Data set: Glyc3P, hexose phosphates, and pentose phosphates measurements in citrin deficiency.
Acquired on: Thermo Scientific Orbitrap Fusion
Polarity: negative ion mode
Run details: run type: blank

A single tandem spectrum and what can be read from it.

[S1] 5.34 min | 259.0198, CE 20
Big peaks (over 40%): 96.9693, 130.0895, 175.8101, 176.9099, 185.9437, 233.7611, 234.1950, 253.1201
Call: Reads as inorganic or metal-containing ion. Confidence 0.65.
